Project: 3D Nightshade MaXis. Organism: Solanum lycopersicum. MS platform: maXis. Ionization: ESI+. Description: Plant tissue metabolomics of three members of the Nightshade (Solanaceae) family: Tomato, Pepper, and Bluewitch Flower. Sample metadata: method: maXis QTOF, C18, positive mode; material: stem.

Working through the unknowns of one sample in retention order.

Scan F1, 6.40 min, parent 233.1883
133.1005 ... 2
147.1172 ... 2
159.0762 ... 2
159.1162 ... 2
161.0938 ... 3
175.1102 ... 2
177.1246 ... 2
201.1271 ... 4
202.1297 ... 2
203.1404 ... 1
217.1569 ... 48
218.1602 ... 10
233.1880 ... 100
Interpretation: Composition C16H25O+; not identified further. A better scan would help confirm this. (p = 0.96).
Peaks:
161.0938 = C11H13O+ (C5H12 lost)
217.1569 = C15H21O+ (CH4 lost)
233.1880 = C16H25O+ precursor

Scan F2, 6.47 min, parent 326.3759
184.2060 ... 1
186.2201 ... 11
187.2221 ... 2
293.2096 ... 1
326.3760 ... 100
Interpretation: Composition C22H48N+; not identified further. Likely class: Organonitrogen compounds. A better scan would help confirm this. (p = 0.95).
Peaks:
186.2201 = C12H28N+ (C10H20 lost)
326.3760 = C22H48N+ precursor

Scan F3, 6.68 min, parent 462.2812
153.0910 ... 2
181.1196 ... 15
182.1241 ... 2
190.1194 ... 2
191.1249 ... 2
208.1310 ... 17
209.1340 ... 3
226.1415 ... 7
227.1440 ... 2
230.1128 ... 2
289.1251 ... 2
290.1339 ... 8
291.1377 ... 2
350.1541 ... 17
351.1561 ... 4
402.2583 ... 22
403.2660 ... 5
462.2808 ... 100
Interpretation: Tentative composition C24H41NNaO6+. (p = 0.62).
Peaks:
181.1196 = C11H17O2+
191.1249 = C9H19O4+
208.1310 = C12H18NO2+
226.1415 = C12H20NO3+
230.1128 = C12H17NNaO2+
290.1339 = C14H21NNaO4+ (C10H20O2 lost)
350.1541 = C16H25NNaO6+ (C8H16 lost)
402.2583 = C22H37NNaO4+ (C2H4O2 lost)
462.2808 = C24H41NNaO6+ precursor

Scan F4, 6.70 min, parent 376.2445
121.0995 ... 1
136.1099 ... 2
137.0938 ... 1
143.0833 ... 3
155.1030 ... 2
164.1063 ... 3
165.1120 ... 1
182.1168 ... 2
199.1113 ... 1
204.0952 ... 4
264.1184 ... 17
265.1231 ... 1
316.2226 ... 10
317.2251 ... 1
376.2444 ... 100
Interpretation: Likely formula C20H35NO4 ([M+Na]+, ion C20H35NNaO4+). (p = 0.72).
Peaks:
121.0995 = C9H13+
136.1099 = C9H14N+
137.0938 = C9H13O+
143.0833 = C11H11+
155.1030 = C7H16NaO2+
164.1063 = C10H14NO+
182.1168 = C10H16NO2+ (C10H19NaO2 lost)
264.1184 = C12H19NNaO4+ (C8H16 lost)
316.2226 = C18H31NNaO2+ (C2H4O2 lost)
376.2444 = C20H35NNaO4+ precursor

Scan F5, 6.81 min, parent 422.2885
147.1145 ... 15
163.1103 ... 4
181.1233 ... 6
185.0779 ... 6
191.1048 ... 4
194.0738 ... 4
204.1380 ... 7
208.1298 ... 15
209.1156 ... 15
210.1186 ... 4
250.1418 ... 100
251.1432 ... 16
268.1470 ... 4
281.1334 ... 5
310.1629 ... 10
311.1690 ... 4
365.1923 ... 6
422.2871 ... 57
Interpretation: Formula candidates: C24H40NO5+ 0.70. Assuming C24H40NO5+: fragment formulas: 310.1629 C16H24NO5+, 250.1418 C14H20NO3+, 209.1156 C12H17O3+, 208.1298 C12H18NO2+, 191.1048 C12H15O2+, 185.0779 C9H13O4+, 163.1103 C11H15O+, 147.1145 C11H15+. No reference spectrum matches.

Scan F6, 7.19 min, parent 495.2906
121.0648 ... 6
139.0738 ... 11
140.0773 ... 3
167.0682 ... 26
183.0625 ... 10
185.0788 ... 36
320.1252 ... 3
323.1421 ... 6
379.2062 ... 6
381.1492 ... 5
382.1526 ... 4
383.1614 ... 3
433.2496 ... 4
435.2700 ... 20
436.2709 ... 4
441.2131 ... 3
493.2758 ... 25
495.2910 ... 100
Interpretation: Tentative composition C25H44NaO8+. A better scan would help confirm this. (p = 0.72).
Peaks:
139.0738 = C8H11O2+
167.0682 = C9H11O3+
183.0625 = C9H11O4+
185.0788 = C9H13O4+
323.1421 = C15H24NaO6+ (C10H20O2 lost)
379.2062 = C19H32NaO6+ (C6H12O2 lost)
381.1492 = C17H26NaO8+ (C8H18 lost)
383.1614 = C17H28NaO8+ (C8H16 lost)
433.2496 = C23H38NaO6+ (C2H6O2 lost)
495.2910 = C25H44NaO8+ precursor

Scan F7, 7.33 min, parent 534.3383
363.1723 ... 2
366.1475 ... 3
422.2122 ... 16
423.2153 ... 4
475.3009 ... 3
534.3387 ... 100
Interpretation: Tentative composition C28H49NNaO7+. (p = 0.86).
Peaks:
363.1723 = C18H28NaO6+ (C10H21NO lost)
366.1475 = C16H25NNaO7+ (C12H24 lost)
422.2122 = C20H33NNaO7+ (C8H16 lost)
534.3387 = C28H49NNaO7+ precursor

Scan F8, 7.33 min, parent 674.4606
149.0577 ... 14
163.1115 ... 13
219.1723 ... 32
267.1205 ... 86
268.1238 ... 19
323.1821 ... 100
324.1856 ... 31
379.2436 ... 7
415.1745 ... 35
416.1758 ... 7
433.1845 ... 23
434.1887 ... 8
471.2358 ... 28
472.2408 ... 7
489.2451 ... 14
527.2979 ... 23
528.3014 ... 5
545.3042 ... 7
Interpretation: [M+NH4]+ of C39H60O8, probably CC(C)(C)c1cc(CCC(=O)OCC(CO)(CO)COC(=O)CCc2cc(C(C)(C)C)c(O)c(C(C)(C)C)c2)cc(C(C)(C)C)c1O. Likely class: Benzene and substituted derivatives. (p = 0.75).
Chance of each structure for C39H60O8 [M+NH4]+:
0.75 CC(C)(C)c1cc(CCC(=O)OCC(CO)(CO)COC(=O)CCc2cc(C(C)(C)C)c(O)c(C(C)(C)C)c2)cc(C(C)(C)C)c1O
0.25 not listed
Peaks:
149.0577 = C9H9O2+
219.1723 = C15H23O+
267.1205 = C14H19O5+
323.1821 = C18H27O5+
379.2436 = C22H35O5+
489.2451 = C27H37O8+ (C12H27N lost)
545.3042 = C31H45O8+ (C8H19N lost)
